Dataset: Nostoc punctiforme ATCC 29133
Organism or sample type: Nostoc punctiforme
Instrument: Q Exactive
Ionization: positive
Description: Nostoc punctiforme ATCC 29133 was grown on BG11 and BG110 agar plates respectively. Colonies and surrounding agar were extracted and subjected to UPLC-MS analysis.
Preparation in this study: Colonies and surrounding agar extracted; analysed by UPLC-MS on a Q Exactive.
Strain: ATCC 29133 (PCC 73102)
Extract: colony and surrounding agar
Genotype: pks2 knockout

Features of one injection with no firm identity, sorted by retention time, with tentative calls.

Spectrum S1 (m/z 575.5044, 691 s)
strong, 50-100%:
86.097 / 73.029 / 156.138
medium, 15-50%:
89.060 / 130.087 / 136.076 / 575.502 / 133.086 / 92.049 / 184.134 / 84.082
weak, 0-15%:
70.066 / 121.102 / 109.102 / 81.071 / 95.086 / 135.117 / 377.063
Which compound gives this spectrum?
Small ions: 135.117 C10H15+, 121.102 C9H13+, 109.102 C8H13+, 95.086 C7H11+, 89.060 C4H9O2+, 86.097 C5H12N+, 84.082 C5H10N+, 81.071 C6H9+, 73.029 C3H5O2+, 70.066 C4H8N+. Commonly read as 89.060 (polyethylene glycol unit), 86.097 (leucine or isoleucine immonium), 84.082 (lysine or pipecolate immonium), though other structures fit. Formula: undetermined. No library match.

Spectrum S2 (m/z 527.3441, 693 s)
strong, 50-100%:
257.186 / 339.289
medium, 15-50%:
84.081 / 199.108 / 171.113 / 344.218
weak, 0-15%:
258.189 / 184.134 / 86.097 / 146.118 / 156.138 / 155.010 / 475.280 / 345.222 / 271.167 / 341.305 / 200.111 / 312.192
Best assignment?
Small ions: 86.097 C5H12N+, 84.081 C5H10N+. Commonly read as 84.081 (lysine or pipecolate immonium), though other structures fit. Formula: undetermined. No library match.

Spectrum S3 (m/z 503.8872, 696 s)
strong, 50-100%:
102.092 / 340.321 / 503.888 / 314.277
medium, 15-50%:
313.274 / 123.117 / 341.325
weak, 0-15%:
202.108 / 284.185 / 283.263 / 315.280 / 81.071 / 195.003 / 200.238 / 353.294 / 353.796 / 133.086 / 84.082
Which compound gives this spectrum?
Small ions: 123.117 C9H15+, 84.082 C5H10N+, 81.071 C6H9+. Formula: undetermined. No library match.

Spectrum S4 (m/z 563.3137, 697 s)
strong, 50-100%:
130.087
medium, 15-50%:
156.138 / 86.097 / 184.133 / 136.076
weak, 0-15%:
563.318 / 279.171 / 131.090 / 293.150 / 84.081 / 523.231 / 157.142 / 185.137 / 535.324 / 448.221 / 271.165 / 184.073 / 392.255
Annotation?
Small ions: 86.097 C5H12N+. Candidate ion formulas, none certain: C30H47N2O6S+ 0.19. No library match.

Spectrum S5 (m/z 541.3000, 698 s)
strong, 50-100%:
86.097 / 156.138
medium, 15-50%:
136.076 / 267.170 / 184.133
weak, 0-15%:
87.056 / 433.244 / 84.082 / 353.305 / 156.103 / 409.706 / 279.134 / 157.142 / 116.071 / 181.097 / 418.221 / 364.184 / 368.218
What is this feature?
Small ions: 116.071 C5H10NO2+, 87.056 C3H7N2O+, 86.097 C5H12N+, 84.082 C5H10N+. Commonly read as 86.097 (leucine or isoleucine immonium), though other structures fit. Formula: undetermined. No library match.

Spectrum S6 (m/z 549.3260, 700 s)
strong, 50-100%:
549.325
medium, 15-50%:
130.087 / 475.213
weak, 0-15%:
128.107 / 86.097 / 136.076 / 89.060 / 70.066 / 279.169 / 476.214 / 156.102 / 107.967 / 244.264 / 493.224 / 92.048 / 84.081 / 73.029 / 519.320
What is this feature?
Small ions: 89.060 C4H9O2+, 86.097 C5H12N+, 84.081 C5H10N+, 73.029 C3H5O2+, 70.066 C4H8N+. Commonly read as 89.060 (polyethylene glycol unit), 70.066 (proline immonium), though other structures fit. Formula: undetermined. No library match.

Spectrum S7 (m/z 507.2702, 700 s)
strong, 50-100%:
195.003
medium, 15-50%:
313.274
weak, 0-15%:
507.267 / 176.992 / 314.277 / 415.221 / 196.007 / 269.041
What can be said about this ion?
Likely the lipid LPG 16:0 (C22H45O9P, [M+Na]+).
Annotated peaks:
- 507.267 C22H45NaO9P+ (precursor)
- 313.274 C19H37O3+
- 195.003 C3H9NaO6P+
- 176.992 C3H7NaO5P+

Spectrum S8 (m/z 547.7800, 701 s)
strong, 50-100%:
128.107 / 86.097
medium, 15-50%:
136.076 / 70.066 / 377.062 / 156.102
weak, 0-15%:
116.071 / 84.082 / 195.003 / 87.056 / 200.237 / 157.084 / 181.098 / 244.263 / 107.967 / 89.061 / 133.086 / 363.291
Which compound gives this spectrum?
Small ions: 116.071 C5H10NO2+, 89.061 C4H9O2+, 87.056 C3H7N2O+, 86.097 C5H12N+, 84.082 C5H10N+, 70.066 C4H8N+. Commonly read as 86.097 (leucine or isoleucine immonium), 70.066 (proline immonium), though other structures fit. Formula: undetermined. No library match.

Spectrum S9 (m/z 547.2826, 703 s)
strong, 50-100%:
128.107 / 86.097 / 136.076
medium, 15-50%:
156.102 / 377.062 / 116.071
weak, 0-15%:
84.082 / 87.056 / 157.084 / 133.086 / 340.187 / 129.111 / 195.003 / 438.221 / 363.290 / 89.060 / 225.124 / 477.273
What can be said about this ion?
Small ions: 116.071 C5H10NO2+, 89.060 C4H9O2+, 87.056 C3H7N2O+, 86.097 C5H12N+, 84.082 C5H10N+. Formula: undetermined. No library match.

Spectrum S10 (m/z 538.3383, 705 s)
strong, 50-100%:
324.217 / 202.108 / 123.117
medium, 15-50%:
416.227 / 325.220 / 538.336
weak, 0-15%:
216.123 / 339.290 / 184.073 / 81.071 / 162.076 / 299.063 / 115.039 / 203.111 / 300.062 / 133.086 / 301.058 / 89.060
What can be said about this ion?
Small ions: 123.117 C9H15+, 81.071 C6H9+. Formula: undetermined. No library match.

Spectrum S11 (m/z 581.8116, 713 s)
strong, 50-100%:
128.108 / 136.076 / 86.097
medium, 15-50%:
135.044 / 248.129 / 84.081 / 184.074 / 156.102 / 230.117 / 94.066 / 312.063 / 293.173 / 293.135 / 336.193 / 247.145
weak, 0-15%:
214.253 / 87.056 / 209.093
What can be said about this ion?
Small ions: 94.066 C6H8N+, 87.056 C3H7N2O+, 86.097 C5H12N+, 84.081 C5H10N+. Commonly read as 84.081 (lysine or pipecolate immonium), though other structures fit. Formula: undetermined. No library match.

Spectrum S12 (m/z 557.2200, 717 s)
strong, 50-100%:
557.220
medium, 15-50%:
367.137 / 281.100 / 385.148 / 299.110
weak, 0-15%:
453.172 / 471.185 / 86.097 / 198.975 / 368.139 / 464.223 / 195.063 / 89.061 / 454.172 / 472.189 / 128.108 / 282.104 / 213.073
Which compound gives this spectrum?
Small ions: 89.061 C4H9O2+, 86.097 C5H12N+. Commonly read as 89.061 (polyethylene glycol unit), 86.097 (leucine or isoleucine immonium), though other structures fit. Formula: undetermined. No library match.

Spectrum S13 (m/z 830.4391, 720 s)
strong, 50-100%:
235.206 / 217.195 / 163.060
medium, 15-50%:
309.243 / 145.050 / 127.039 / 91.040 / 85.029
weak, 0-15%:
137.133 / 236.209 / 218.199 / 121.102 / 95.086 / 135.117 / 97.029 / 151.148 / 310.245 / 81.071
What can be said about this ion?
Small ions: 151.148 C11H19+, 137.133 C10H17+, 135.117 C10H15+, 121.102 C9H13+, 95.086 C7H11+, 91.040 C3H7O3+, 85.029 C4H5O2+, 81.071 C6H9+. Formula: undetermined. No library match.

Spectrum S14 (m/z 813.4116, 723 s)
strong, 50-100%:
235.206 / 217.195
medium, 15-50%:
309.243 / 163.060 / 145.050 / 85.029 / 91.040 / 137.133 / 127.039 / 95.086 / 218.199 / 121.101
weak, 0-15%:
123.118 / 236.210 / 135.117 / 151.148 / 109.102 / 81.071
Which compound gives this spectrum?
Small ions: 137.133 C10H17+, 135.117 C10H15+, 123.118 C9H15+, 121.101 C9H13+, 109.102 C8H13+, 95.086 C7H11+, 91.040 C3H7O3+, 85.029 C4H5O2+, 81.071 C6H9+. Formula: undetermined. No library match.

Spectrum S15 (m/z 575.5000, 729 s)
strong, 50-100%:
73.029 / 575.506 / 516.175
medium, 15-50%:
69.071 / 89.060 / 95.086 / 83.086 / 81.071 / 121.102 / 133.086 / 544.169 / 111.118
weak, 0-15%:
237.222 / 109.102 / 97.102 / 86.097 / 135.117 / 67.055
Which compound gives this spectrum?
Small ions: 135.117 C10H15+, 121.102 C9H13+, 111.118 C8H15+, 109.102 C8H13+, 97.102 C7H13+, 95.086 C7H11+, 89.060 C4H9O2+, 86.097 C5H12N+, 83.086 C6H11+, 81.071 C6H9+, 73.029 C3H5O2+, 69.071 C5H9+, 67.055 C5H7+. Commonly read as 89.060 (polyethylene glycol unit), though other structures fit. Formula: undetermined. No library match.

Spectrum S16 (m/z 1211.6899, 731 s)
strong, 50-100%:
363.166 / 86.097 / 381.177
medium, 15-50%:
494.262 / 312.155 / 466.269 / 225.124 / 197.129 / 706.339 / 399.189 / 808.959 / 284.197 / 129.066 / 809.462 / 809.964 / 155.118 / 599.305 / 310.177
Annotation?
Small ions: 129.066 C5H9N2O2+, 86.097 C5H12N+. Commonly read as 86.097 (leucine or isoleucine immonium), though other structures fit. Formula: undetermined. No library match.

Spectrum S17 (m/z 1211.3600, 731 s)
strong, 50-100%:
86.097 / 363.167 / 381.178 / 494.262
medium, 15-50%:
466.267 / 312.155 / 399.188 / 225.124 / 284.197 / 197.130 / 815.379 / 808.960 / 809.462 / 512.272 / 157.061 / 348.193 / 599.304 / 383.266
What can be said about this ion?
Small ions: 157.061 C6H9N2O3+, 86.097 C5H12N+. Commonly read as 86.097 (leucine or isoleucine immonium), though other structures fit. Formula: undetermined. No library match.

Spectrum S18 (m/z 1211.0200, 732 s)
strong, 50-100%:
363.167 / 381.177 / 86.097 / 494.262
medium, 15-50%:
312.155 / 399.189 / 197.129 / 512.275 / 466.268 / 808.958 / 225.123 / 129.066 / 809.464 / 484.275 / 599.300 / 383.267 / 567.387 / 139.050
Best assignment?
Small ions: 139.050 C6H7N2O2+, 129.066 C5H9N2O2+, 86.097 C5H12N+. Commonly read as 86.097 (leucine or isoleucine immonium), though other structures fit. Formula: undetermined. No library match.

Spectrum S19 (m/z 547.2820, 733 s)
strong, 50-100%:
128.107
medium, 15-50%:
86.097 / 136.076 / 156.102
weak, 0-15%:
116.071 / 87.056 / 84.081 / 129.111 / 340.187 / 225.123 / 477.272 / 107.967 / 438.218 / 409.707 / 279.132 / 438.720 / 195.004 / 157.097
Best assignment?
Small ions: 116.071 C5H10NO2+, 87.056 C3H7N2O+, 86.097 C5H12N+, 84.081 C5H10N+. Commonly read as 86.097 (leucine or isoleucine immonium), though other structures fit. Formula: undetermined. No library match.

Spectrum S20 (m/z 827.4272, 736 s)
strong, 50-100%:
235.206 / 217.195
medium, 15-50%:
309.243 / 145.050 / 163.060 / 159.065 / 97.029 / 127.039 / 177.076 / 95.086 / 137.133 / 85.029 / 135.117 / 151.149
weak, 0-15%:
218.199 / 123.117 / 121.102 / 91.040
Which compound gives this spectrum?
Small ions: 151.149 C11H19+, 137.133 C10H17+, 135.117 C10H15+, 123.117 C9H15+, 121.102 C9H13+, 95.086 C7H11+, 91.040 C3H7O3+, 85.029 C4H5O2+. Formula: undetermined. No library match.

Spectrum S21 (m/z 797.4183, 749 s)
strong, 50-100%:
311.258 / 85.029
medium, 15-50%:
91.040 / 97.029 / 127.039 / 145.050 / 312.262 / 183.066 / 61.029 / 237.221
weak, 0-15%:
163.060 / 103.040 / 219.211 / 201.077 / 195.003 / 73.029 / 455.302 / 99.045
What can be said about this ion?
Small ions: 103.040 C4H7O3+, 91.040 C3H7O3+, 85.029 C4H5O2+, 73.029 C3H5O2+, 61.029 C2H5O2+. Formula: undetermined. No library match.

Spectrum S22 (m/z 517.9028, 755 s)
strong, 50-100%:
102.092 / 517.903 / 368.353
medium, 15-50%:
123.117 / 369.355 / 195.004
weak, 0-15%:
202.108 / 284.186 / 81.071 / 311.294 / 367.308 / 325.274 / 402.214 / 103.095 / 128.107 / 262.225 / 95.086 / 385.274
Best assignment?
Small ions: 123.117 C9H15+, 81.071 C6H9+. Formula: undetermined. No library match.

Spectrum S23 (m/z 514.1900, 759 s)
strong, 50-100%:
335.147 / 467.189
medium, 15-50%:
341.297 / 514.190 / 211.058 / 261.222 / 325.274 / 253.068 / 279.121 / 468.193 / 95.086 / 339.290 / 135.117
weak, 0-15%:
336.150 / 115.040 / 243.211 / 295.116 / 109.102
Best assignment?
Small ions: 135.117 C10H15+, 115.040 C5H7O3+, 109.102 C8H13+, 95.086 C7H11+. Formula: undetermined. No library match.

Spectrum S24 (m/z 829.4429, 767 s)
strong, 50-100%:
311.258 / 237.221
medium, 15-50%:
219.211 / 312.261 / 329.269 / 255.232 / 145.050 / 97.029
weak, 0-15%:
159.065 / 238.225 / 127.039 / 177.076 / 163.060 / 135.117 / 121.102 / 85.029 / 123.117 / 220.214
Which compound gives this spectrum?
Small ions: 135.117 C10H15+, 123.117 C9H15+, 121.102 C9H13+, 85.029 C4H5O2+. Formula: undetermined. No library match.

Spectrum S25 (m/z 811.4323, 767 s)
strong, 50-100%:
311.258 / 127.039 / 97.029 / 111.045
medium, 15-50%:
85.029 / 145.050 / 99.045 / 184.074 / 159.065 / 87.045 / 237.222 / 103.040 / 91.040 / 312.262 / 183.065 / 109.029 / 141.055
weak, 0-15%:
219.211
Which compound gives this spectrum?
Small ions: 103.040 C4H7O3+, 91.040 C3H7O3+, 87.045 C4H7O2+, 85.029 C4H5O2+. Formula: undetermined. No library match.
